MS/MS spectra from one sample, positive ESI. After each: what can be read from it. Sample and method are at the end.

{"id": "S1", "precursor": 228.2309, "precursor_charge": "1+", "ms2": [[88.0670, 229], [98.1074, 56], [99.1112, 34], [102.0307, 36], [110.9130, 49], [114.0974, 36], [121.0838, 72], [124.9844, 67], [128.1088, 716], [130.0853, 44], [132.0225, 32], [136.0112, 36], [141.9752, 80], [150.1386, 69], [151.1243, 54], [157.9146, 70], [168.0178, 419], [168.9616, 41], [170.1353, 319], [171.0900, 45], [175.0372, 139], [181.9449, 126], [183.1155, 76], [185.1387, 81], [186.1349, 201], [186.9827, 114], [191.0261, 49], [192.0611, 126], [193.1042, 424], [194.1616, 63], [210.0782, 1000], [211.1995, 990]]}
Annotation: Best ion formula, uncertain: C14H30NO+. This scan alone may not settle the call. Much of the strong signal is not assigned to this ion. Retention 1811 s.

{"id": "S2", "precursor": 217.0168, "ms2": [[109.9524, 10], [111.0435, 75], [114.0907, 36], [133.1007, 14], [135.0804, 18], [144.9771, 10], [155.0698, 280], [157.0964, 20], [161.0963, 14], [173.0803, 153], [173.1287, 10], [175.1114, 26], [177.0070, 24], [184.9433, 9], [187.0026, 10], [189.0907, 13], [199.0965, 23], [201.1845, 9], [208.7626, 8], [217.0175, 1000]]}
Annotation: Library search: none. No confident formula. Retention 1813 s.

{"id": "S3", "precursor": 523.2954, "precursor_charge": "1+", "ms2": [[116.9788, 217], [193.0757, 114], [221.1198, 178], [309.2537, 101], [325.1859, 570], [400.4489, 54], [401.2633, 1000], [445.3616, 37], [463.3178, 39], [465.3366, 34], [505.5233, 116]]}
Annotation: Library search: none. Ranked ion formulas (unconfirmed): C25H44N2NaO8+ (score 0.19, explains 60%). Retention 1820 s.

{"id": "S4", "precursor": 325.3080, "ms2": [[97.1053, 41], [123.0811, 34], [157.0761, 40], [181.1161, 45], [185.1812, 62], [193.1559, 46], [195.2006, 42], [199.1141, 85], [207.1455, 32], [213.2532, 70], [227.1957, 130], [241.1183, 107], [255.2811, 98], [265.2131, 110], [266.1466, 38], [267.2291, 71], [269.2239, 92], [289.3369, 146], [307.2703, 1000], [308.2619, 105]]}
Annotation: Best ion formula, uncertain: C21H41O2+. This scan alone may not settle the call. Much of the strong signal is not assigned to this ion. Retention 1821 s.

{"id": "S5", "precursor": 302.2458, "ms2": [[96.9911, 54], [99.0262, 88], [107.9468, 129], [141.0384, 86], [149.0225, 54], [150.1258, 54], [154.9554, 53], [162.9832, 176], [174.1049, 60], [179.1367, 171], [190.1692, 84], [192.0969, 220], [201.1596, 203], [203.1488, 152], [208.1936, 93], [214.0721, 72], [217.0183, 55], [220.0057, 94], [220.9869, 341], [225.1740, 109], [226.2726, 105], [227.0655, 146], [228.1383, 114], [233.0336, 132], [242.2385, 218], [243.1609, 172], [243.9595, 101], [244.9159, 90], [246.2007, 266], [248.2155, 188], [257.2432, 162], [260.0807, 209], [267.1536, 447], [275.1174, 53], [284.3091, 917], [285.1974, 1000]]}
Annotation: Best ion formula, uncertain: C20H32NO+. Much of the strong signal is not assigned to this ion. Retention 1823 s.

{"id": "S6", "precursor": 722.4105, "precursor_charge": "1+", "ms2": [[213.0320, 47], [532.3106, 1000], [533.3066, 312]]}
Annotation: Tentatively Antioxidant TH-1790, Cc1cc(C(C)(C)C)c(O)c(C)c1Cn1c(=O)n(Cc2c(C)cc(C(C)(C)C)c(O)c2C)c(=O)n(Cc2c(C)cc(C(C)(C)C)c(O)c2C)c1=O (C42H57N3O6, [M+Na]+). This scan alone may not settle the call. Retention 1829 s.
Peak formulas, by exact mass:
- 532.3106 C30H43N3NaO4+
Chance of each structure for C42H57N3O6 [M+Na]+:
- Antioxidant TH-1790, Cc1cc(C(C)(C)C)c(O)c(C)c1Cn1c(=O)n(Cc2c(C)cc(C(C)(C)C)c(O)c2C)c(=O)n(Cc2c(C)cc(C(C)(C)C)c(O)c2C)c1=O (0.53)
- CCc1cc(Cn2c(=O)n(Cc3cc(CC)c(O)c(C(C)(C)C)c3)c(=O)n(Cc3cc(CC)c(O)c(C(C)(C)C)c3)c2=O)cc(C(C)(C)C)c1O (0.03)
- CC(C)c1cc(Cn2c(=O)n(Cc3cc(C(C)C)c(O)c(C(C)C)c3)c(=O)n(Cc3cc(C(C)C)c(O)c(C(C)C)c3)c2=O)cc(C(C)C)c1O (0.03)
- something else (0.41)

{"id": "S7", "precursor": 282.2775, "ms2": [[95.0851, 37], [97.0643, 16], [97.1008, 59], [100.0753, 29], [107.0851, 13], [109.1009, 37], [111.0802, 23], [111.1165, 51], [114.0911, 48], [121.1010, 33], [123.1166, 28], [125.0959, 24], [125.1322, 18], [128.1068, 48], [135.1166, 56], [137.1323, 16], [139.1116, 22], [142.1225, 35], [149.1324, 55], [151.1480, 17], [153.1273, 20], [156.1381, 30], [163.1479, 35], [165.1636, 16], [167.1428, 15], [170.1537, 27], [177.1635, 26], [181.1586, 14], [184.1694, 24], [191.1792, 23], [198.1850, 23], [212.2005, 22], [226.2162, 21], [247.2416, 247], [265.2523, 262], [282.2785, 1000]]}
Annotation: Tentatively the lipid FA 18:1 amide (C18H35NO, [M+H]+). Retention 1834 s.
Peak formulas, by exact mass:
- 95.0851 C7H11+
- 97.0643 C6H9O+
- 97.1008 C7H13+
- 100.0753 C5H10NO+
- 107.0851 C8H11+
- 109.1009 C8H13+
- 111.0802 C7H11O+
- 111.1165 C8H15+
- 114.0911 C6H12NO+
- 121.1010 C9H13+
- 123.1166 C9H15+
- 125.0959 C8H13O+
- 125.1322 C9H17+
- 128.1068 C7H14NO+
- 135.1166 C10H15+
- 137.1323 C10H17+
- 139.1116 C9H15O+
- 142.1225 C8H16NO+
- 149.1324 C11H17+
- 151.1480 C11H19+
- 153.1273 C10H17O+
- 156.1381 C9H18NO+
- 165.1636 C12H21+
- 167.1428 C11H19O+
- 170.1537 C10H20NO+
- 181.1586 C12H21O+
- 184.1694 C11H22NO+
- 198.1850 C12H24NO+
- 212.2005 C13H26NO+
- 226.2162 C14H28NO+
- 247.2416 C18H31+
- 265.2523 C18H33O+
- 282.2785 C18H36NO+ precursor

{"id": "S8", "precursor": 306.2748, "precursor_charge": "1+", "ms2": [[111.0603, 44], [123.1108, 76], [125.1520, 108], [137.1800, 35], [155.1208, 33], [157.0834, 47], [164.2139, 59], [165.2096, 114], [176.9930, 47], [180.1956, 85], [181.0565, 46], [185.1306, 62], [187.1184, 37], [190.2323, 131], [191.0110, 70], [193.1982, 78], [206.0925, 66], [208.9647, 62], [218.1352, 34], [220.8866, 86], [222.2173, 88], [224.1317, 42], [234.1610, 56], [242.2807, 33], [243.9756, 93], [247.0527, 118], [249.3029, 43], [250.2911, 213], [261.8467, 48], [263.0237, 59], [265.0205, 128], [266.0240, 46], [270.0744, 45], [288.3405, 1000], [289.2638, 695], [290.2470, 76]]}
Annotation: Best ion formula, uncertain: C18H37NNaO+. Another ion of the same compound would help confirm this. Much of the strong signal is not assigned to this ion. Retention 1838 s.

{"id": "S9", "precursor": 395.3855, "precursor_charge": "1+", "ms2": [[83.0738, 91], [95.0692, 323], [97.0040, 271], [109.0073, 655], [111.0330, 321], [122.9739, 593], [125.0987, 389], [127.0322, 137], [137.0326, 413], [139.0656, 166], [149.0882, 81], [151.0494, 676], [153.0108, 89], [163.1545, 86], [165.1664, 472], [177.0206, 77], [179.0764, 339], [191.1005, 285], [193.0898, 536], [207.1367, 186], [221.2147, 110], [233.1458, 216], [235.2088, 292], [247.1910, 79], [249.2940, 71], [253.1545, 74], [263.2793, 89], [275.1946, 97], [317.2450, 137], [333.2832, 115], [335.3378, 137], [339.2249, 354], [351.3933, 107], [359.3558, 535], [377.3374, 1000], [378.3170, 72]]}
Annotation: The ion is C26H51O2+. This scan alone may not settle the call. Much of the strong signal is not assigned to this ion. Retention 1839 s.

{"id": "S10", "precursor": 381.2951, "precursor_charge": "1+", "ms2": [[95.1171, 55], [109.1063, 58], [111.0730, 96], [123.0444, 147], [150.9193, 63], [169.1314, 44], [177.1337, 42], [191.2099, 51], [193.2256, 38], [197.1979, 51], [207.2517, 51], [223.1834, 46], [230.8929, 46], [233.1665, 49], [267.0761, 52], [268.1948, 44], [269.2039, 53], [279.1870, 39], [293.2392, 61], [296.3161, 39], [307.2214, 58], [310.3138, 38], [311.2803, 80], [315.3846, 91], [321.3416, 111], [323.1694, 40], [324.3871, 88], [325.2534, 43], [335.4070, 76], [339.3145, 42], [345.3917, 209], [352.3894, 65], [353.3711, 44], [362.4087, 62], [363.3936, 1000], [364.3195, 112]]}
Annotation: The ion is C21H42NaO4+. Another ion of the same compound would help confirm this. Retention 1843 s.

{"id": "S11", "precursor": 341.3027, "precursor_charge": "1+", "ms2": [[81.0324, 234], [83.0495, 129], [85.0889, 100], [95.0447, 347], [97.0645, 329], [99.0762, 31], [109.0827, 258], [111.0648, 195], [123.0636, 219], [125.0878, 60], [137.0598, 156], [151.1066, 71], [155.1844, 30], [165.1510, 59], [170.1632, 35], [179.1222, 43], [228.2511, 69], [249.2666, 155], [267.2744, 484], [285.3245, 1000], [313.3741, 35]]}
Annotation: Best ion formula, uncertain: C21H41O3+. This scan alone may not settle the call. Much of the strong signal is not assigned to this ion. Retention 1844 s.

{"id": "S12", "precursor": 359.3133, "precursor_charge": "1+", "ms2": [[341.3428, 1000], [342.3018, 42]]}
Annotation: Best ion formula, uncertain: C21H43O4+. This scan alone may not settle the call. Much of the strong signal is not assigned to this ion. Retention 1848 s.

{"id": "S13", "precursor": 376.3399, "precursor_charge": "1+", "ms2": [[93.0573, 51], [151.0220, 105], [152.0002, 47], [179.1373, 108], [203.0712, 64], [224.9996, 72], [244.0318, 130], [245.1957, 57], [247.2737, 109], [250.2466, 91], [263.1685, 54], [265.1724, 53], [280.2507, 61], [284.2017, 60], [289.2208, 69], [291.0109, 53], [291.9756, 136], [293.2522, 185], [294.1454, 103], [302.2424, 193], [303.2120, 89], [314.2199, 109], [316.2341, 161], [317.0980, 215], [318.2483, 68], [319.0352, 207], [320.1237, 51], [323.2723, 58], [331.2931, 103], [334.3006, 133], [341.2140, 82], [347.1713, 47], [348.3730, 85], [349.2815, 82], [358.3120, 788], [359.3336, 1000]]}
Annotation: Best ion formula, uncertain: C21H46NO4+. This scan alone may not settle the call. Retention 1852 s.

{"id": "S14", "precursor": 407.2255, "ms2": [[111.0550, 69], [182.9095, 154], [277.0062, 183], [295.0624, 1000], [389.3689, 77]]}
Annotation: The ion is C20H39O4S2+. This scan alone may not settle the call. Much of the strong signal is not assigned to this ion. Retention 1854 s.

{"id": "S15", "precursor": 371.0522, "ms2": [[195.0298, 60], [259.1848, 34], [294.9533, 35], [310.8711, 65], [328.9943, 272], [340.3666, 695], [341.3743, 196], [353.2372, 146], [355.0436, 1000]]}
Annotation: Likely metal adduct ion. This scan alone may not settle the call. Retention 1857 s.

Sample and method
Source: Homo sapiens
Acquired on: LTQ Orbitrap Velos
Material: Calu-3 2B4 cells
Treatment: mock infection
Time: 18 hours
Method: lipidomics, positive mode
Study: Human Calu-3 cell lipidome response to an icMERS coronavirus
